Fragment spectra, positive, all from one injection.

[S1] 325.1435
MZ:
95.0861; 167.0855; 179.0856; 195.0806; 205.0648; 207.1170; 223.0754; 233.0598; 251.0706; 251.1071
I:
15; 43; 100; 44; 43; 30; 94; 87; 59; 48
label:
C7H11+; C13H11+; C14H11+; C14H11O+; C15H9O+; C16H15+; C15H11O2+; -; C16H11O3+ (C4H10O lost); C17H15O2+ (C3H6O2 lost)
Call: Likely formula C20H20O4 ([M+H]+, ion C20H21O4+). Estimated probability 0.87. Observed at 10.3 min.

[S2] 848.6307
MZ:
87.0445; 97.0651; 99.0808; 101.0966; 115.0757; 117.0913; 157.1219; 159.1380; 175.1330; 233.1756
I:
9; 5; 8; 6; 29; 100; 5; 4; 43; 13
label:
C4H7O2+; C6H9O+; C6H11O+; C6H13O+; C6H11O2+; C6H13O2+; C9H17O2+; -; C9H19O3+; C12H25O4+
Call: Likely CC(O)COC(C)COC(C)COC(C)COC(C)COC(C)COC(C)COC(C)COC(C)COC(C)COC(C)COC(C)COC(C)COC(C)CO (C42H86O15, [M+NH4]+). Class: Organooxygen compounds. Estimated probability 0.78. Observed at 10.3 min.
Possible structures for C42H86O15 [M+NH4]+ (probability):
- CC(O)COC(C)COC(C)COC(C)COC(C)COC(C)COC(C)COC(C)COC(C)COC(C)COC(C)COC(C)COC(C)COC(C)CO, p=0.78
- not listed, p=0.22

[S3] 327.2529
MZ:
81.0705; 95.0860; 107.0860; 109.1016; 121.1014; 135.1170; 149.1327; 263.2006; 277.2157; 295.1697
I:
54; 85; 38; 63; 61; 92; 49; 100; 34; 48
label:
C6H9+; C7H11+; C8H11+; C8H13+; C9H13+; C10H15+; C11H17+; C17H27O2+ (C2H8O2 lost); -; -
Call: Tentatively dimethyl heptadec-8-enedioate, COC(=O)CCCCCCC=CCCCCCCCC(=O)OC or a related isomer (C19H34O4, [M+H]+). Estimated probability 0.50. Observed at 10.3 min.
Possible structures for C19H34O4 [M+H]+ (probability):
- dimethyl heptadec-8-enedioate, COC(=O)CCCCCCC=CCCCCCCCC(=O)OC, p=0.32
- not listed, p=0.68

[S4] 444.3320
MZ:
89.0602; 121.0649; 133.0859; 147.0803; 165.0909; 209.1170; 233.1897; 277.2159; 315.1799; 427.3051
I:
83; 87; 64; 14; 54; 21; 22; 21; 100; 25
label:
-; C8H9O+; -; C10H11O+; C10H13O2+; C12H17O3+; C16H25O+ (*CCOc1ccc(C(C)(C)CC(C)(C)C)cc1); -; C16H27O6+ (*c1ccc(OCCOCCOCCOCCOCCO)cc1); C24H43O6+ (NH3 lost)
Call: Likely CC(C)(C)CC(C)(C)c1ccc(OCCOCCOCCOCCOCCO)cc1 (C24H42O6, [M+NH4]+). Estimated probability 0.76. Observed at 10.4 min.
Possible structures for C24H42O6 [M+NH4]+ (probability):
- CC(C)(C)CC(C)(C)c1ccc(OCCOCCOCCOCCOCCO)cc1, p=0.76
- not listed, p=0.24

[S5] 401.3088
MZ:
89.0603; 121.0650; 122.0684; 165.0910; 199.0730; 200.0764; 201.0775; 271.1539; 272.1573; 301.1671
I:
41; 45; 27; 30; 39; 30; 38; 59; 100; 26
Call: Low-mass fragments fit 121.0650 C8H9O+, 89.0603 C4H9O2+. Possible markers: 89.0603 (polyethylene glycol unit). Observed at 10.4 min.

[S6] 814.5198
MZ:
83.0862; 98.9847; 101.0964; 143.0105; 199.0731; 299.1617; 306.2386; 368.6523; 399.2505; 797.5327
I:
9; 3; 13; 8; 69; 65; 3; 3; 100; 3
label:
C6H11+; -; C6H13O+ (*CCOCCCC); C2H8O5P+; C6H16O5P+; C12H28O6P+ (*OP(=O)(OCCOCCCC)OCCOCCCC); -; -; C18H40O7P+; -
Call: Likely Tri(butoxyethyl)phosphate, CCCCOCCOP(=O)(OCCOCCCC)OCCOCCCC (C18H39O7P, [2M+NH4]+). Another ion of the same compound would help confirm this. Estimated probability 0.85. Observed at 10.4 min.

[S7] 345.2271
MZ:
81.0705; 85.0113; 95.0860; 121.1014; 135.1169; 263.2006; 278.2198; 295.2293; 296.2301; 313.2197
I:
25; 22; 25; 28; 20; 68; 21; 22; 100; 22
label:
C6H9+; -; C7H11+; C9H13+; C10H15+; C17H27O2+ (CH6O4 lost); -; -; -; -
Call: Best ion formula, uncertain: C18H33O6+. Another ion of the same compound would help confirm this. Estimated probability 0.89. Observed at 10.5 min.

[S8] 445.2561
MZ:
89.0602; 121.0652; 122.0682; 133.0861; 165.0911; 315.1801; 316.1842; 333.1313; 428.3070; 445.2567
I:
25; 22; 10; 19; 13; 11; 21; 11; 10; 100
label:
-; C8H9O+; -; -; C10H13O2+; C16H27O6+; -; C16H22NaO6+; -; C24H38NaO6+ precursor
Call: Likely formula C24H38O6 ([M+Na]+, ion C24H38NaO6+). Estimated probability 0.74. Observed at 10.5 min.

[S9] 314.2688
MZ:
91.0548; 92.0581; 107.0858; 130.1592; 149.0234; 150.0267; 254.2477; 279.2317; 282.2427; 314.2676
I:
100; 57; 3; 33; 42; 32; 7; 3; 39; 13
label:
C7H7+; -; -; C8H20N+; -; -; C16H32NO+ (C2H4O2 lost); -; C17H32NO2+ (CH4O lost); C18H36NO3+ precursor
Call: Likely formula C18H35NO3 ([M+H]+, ion C18H36NO3+). A better scan would help confirm this. Estimated probability 0.78. Observed at 10.5 min.

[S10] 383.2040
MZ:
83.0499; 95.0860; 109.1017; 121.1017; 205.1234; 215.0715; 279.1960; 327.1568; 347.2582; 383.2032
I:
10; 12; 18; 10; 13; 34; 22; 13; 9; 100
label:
C5H7O+; C7H11+; C8H13+; C9H13+; C13H17O2+; -; C17H27O3+; -; -; C18H32NaO7+ precursor
Call: Ion formula C18H32NaO7+; adduct and structure open. Class: Carboxylic acids and derivatives. Another ion of the same compound would help confirm this. Estimated probability 0.98. Observed at 10.6 min.

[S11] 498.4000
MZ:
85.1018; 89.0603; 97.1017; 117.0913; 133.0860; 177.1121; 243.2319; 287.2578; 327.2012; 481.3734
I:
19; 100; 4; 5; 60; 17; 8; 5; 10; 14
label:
C6H13+; C4H9O2+; -; C6H13O2+; C6H13O3+; C8H17O4+; C15H31O2+; -; C14H31O8+; C25H53O8+ (NH3 lost)
Call: Tentatively CCCCCCCCCCCOCCOCCOCCOCCOCCOCCOCCO or a related isomer (C25H52O8, [M+NH4]+). Estimated probability 0.56. Observed at 10.6 min.
Possible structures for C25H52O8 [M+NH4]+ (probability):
- CCCCCCCCCCCOCCOCCOCCOCCOCCOCCOCCO, p=0.56
- not listed, p=0.44

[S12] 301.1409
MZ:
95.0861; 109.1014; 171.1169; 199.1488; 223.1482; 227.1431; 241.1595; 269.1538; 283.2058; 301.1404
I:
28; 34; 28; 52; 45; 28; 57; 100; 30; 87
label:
C7H11+; C8H13+; C13H15+; C15H19+; -; C16H19O+ (H3NaO3 lost); -; -; -; C16H22NaO4+ precursor
Call: Likely formula C16H22O4 ([M+Na]+, ion C16H22NaO4+). Estimated probability 0.87. Observed at 10.6 min.

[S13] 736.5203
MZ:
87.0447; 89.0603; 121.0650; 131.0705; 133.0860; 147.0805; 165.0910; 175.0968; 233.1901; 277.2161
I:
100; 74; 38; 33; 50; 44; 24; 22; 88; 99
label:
C4H7O2+; C4H9O2+; C8H9O+; C6H11O3+; C6H13O3+; C10H11O+; C10H13O2+; C8H15O4+; C16H25O+; C18H29O2+
Call: Likely formula C38H70O12 ([M+NH4]+, ion C38H74NO12+). Estimated probability 0.88. Observed at 10.6 min.
Possible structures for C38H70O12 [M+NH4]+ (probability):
- CCCCCCCCCc1ccc(OCCOCCOCCOCCOCCOCCOCCOCCOCCOCCOCCOC)cc1, p=0.18
- not listed, p=0.82

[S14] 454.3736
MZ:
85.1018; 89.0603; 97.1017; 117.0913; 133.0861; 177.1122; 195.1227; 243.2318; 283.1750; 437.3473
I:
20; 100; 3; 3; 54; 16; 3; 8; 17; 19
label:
C6H13+; C4H9O2+; -; -; C6H13O3+; C8H17O4+; -; C15H31O2+; C12H27O7+; C23H49O7+ (NH3 lost)
Call: Tentatively CCCCCCCCCCCOCCOCCOCCOCCOCCOCCO or a related isomer (C23H48O7, [M+NH4]+). Estimated probability 0.66. Observed at 10.6 min.
Possible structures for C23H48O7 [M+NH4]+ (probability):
- CCCCCCCCCCCOCCOCCOCCOCCOCCOCCO, p=0.66
- not listed, p=0.34

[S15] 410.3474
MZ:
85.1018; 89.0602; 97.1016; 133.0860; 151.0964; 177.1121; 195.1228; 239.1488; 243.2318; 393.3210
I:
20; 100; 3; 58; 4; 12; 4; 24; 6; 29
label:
C6H13+; -; -; -; C6H15O4+; -; -; C10H23O6+; -; C21H45O6+ (NH3 lost)
Call: Tentatively 2-[2-[2-[2-(2-undecoxyethoxy)ethoxy]ethoxy]ethoxy]ethanol, CCCCCCCCCCCOCCOCCOCCOCCOCCO or a related isomer (C21H44O6, [M+NH4]+). Class: Organooxygen compounds. Estimated probability 0.66. Observed at 10.6 min.
Possible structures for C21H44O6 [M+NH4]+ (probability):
- 2-[2-[2-[2-(2-undecoxyethoxy)ethoxy]ethoxy]ethoxy]ethanol, CCCCCCCCCCCOCCOCCOCCOCCOCCO, p=0.66
- CC(C)CCCCCCCCOCCOCCOCCOCCOCCO, p=0.05
- not listed, p=0.29

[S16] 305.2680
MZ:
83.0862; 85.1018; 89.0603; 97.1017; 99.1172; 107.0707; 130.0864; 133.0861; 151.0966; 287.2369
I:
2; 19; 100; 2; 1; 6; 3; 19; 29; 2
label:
-; C6H13+; -; -; -; C4H11O3+; -; -; C6H15O4+; -
Call: Likely 2-[2-(2-undecoxyethoxy)ethoxy]ethanol, CCCCCCCCCCCOCCOCCOCCO or a close isomer (C17H36O4, [M+H]+). Estimated probability 0.71. Observed at 10.6 min.
Possible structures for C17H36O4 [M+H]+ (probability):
- 2-[2-(2-undecoxyethoxy)ethoxy]ethanol, CCCCCCCCCCCOCCOCCOCCO, p=0.71
- 2-[2-[2-(8-methyldecoxy)ethoxy]ethoxy]ethanol, CCC(C)CCCCCCCOCCOCCOCCO, p=0.03
- not listed, p=0.26

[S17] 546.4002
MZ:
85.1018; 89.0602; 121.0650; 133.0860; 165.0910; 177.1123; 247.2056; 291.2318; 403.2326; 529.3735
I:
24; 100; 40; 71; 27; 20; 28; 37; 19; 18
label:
C6H13+; -; C8H9O+; -; C10H13O2+; -; C17H27O+; C19H31O2+; C20H35O8+; C29H53O8+ (NH3 lost)
Call: Tentatively CCCCCCCCCc1ccc(OCCOCCOCCOCCOCCOCCOCCO)cc1 or a related isomer (C29H52O8, [M+NH4]+). Class: Benzene and substituted derivatives. Estimated probability 0.52. Observed at 10.7 min.
Possible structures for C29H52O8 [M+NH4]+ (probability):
- CCCCCCCCCc1ccc(OCCOCCOCCOCCOCCOCCOCCO)cc1, p=0.22
- CCCCCCC(C)(C)c1ccc(OCCOCCOCCOCCOCCOCCOCCO)cc1, p=0.18
- not listed, p=0.60

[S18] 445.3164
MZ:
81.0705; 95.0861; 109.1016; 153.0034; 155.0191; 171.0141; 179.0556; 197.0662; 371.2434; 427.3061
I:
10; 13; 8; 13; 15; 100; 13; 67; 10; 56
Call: Mass differences fit H2O to 427.3061. Low-mass fragments fit 109.1016 C8H13+, 95.0861 C7H11+, 81.0705 C6H9+. Observed at 10.8 min.

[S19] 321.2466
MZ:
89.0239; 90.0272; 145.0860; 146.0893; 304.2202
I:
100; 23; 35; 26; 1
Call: Low-mass fragments fit 89.0239 C3H5O3+. Tentative formulas, best first: C17H37O3S+ (score 0.17, explains 59%). Observed at 10.8 min.

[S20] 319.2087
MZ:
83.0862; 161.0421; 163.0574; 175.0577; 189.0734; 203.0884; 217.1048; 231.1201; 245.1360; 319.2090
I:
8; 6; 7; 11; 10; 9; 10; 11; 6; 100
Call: Low-mass fragments fit 83.0862 C6H11+. Tentative formulas, best first: C20H31OS+ (score 0.24, explains 76%). Observed at 10.8 min.

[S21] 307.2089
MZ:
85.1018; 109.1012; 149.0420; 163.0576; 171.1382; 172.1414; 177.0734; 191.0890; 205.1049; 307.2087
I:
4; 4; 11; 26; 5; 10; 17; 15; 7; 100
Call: Low-mass fragments fit 109.1012 C8H13+, 85.1018 C6H13+. Tentative formulas, best first: C19H31OS+ (score 0.33, explains 77%). Observed at 10.8 min.

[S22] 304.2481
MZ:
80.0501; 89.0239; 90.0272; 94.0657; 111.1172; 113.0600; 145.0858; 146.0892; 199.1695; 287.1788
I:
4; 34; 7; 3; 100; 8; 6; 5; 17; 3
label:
-; C3H5O3+; -; -; C8H15+; C6H9O2+; C7H13O3+; -; C12H23O2+; -
Call: Best ion formula, uncertain: C16H34NO4+. The call may need more than this one scan. Estimated probability 0.72. Observed at 10.9 min.

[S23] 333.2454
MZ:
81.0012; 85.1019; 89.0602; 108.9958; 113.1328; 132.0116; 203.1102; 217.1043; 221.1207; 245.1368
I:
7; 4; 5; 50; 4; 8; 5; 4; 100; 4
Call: Tentative formulas, best first: C18H37O3S+ (score 0.73, explains 70%). Top candidate: [M+H]+ of C18H36O3S. Assuming C18H37O3S+: main product ions: 221.1207 C10H21O3S+, 203.1102 C10H19O2S+, 108.9958 C2H5O3S+, 85.1019 C6H13+, 81.0012 CH5O2S+. Observed at 10.9 min.

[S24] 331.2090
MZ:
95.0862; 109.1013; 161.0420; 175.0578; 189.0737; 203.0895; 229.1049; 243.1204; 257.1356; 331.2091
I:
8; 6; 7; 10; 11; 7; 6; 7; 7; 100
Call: Low-mass fragments fit 109.1013 C8H13+, 95.0862 C7H11+. Tentative formulas, best first: C21H31OS+ (score 0.30, explains 94%); C15H32NaO6+ (score 0.09, explains 87%). Observed at 10.9 min.

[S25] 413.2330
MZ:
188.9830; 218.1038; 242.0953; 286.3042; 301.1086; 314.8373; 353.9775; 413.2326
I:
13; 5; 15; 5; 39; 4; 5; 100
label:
C4H6NaO5S+; -; -; -; C12H22NaO5S+; -; -; C20H38NaO5S+ precursor
Call: Likely formula C20H38O5S ([M+Na]+, ion C20H38NaO5S+). Estimated probability 0.71. Observed at 11.0 min.
Possible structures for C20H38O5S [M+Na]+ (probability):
- CCCCC(CC)COC(=O)CS(=O)CC(=O)OCC(CC)CCCC (in silico), p=0.11
- not listed, p=0.89

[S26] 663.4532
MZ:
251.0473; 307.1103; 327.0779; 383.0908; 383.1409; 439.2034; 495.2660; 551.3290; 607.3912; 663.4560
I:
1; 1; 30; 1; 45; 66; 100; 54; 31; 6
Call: Mass differences fit C4H8 to 607.3912. Tentative formulas, best first: C42H64O4P+ (score 0.68, explains 98%). Top candidate: [M+H]+ of C42H63O4P. Assuming C42H64O4P+: fragment formulas: 607.3912 C38H56O4P+, 551.3290 C34H48O4P+, 495.2660 C30H40O4P+, 439.2034 C26H32O4P+, 383.1409 C22H24O4P+, 327.0779 C18H16O4P+. Observed at 11.0 min.

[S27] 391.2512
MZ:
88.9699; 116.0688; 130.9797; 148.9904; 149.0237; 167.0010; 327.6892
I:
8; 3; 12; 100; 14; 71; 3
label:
C2HO2S+; -; C4H3O3S+; C4H5O4S+; -; C4H7O5S+; -
Call: Likely formula C20H38O5S ([M+H]+, ion C20H39O5S+). Estimated probability 0.88. Observed at 11.0 min.
Possible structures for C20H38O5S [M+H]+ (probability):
- CCCCC(CC)COC(=O)CS(=O)CC(=O)OCC(CC)CCCC (in silico), p=0.13
- bis(2-ethylhexyl) 2-hydroxysulfanylbutanedioate, CCCCC(CC)COC(=O)CC(SO)C(=O)OCC(CC)CCCC, p=0.04
- not listed, p=0.83

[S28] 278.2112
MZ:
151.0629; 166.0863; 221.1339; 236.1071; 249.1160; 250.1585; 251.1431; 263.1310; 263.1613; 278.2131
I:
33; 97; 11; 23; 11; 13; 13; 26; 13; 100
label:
C8H9NO2+•; C9H12NO2+; -; -; -; -; -; -; -; C17H28NO2+ precursor
Call: Tentatively 2-Ethylhexyl 4-(dimethylamino)benzoate, CCCCC(CC)COC(=O)c1ccc(N(C)C)cc1 or a related isomer (C17H27NO2, [M+H]+). Estimated probability 0.60. Observed at 11.1 min.
Possible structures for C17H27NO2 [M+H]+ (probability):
- 2-Ethylhexyl 4-(dimethylamino)benzoate, CCCCC(CC)COC(=O)c1ccc(N(C)C)cc1, p=0.39
- Terbucarb, CNC(=O)Oc1c(C(C)(C)C)cc(C)cc1C(C)(C)C, p=0.18
- not listed, p=0.43

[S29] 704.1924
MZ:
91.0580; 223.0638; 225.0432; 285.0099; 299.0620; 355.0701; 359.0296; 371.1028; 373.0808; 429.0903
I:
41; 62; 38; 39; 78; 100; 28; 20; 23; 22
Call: Likely siloxane background ion. Estimated probability 0.95. Observed at 11.2 min.

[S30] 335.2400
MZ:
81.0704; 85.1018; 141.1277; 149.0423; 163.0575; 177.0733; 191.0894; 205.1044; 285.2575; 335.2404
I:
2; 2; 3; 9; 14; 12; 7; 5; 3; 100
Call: Tentative formulas, best first: C21H35OS+ (score 0.81, explains 93%). Assuming C21H35OS+: fragments: 285.2575 C21H33+, 205.1044 C13H17S+, 191.0894 C12H15S+, 177.0733 C11H13S+, 163.0575 C10H11S+, 149.0423 C9H9S+, 141.1277 C9H17O+, 85.1018 C6H13+, 81.0704 C6H9+. Observed at 11.3 min.

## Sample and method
Source given for the study: environmental samples
Mass spectrometer: Q Exactive
Setting: surface seawater, pier
Method: acidic mobile phase
Material: seawater dissolved organic matter
Title: 2D-DOM I
